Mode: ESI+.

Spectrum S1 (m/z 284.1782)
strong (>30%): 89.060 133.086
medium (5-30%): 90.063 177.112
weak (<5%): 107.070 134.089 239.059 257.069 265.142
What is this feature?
Likely Hexaethylene glycol, OCCOCCOCCOCCOCCOCCO (C12H26O7, [M+H]+). Likely class: Organooxygen compounds. What was isolated is the M+1 isotope of that ion. (p = 0.81). Eluted at 95 s.

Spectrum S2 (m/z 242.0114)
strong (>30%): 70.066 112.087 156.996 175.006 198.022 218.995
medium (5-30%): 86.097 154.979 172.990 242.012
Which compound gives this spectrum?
Probably not a sample metabolite as such: iron adduct ion, FeC8H12NO4+. (p = 0.72). Eluted at 46 s.

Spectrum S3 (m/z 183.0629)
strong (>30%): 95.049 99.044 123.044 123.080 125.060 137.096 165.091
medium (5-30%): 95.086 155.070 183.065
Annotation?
Low-mass fragments fit 99.044 C5H7O2+. Eluted at 112 s.

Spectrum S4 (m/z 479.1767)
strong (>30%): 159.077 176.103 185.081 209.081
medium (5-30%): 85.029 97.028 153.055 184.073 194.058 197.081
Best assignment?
Low-mass fragments fit 159.077 C6H11N2O3+, 153.055 C8H9O3+, 97.028 C5H5O2+, 85.029 C4H5O2+. Formula candidates: C21H27N4O9+ (100% of fragment height). Eluted at 130 s.

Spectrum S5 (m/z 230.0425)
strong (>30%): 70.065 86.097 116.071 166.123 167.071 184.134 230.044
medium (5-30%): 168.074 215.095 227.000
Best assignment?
Composition C10H9NNaO4+; not identified further. This ion alone may not settle the call. Eluted at 39 s.

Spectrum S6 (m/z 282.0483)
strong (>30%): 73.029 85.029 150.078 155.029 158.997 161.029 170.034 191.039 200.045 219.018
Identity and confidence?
Low-mass fragments fit 150.078 C6H8N5+, 85.029 C4H5O2+, 73.029 C3H5O2+. Eluted at 16 s.

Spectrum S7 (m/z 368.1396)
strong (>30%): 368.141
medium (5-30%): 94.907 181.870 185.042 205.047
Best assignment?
Ion formula probably C16H24NaO8+. What was isolated is the M+1 isotope of that ion. (p = 0.58). Eluted at 104 s.

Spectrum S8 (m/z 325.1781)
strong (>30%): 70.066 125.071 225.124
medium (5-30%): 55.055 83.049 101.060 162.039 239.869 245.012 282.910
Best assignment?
Low-mass fragments fit 125.071 C6H9N2O+, 101.060 C5H9O2+, 83.049 C5H7O+, 70.066 C4H8N+, 55.055 C4H7+. Commonly read as 70.066 (proline immonium), though other structures fit. Formula candidates: C13H29N2O5S+ (72% of fragment height). Eluted at 74 s.

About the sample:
Organism or sample type: Homo sapiens
Mass spectrometer: Q Exactive
Extract: 50% ethanol
Material: feces
Method: C18 RP-UHPLC Q Exactive positive
Swab type: S3
Project: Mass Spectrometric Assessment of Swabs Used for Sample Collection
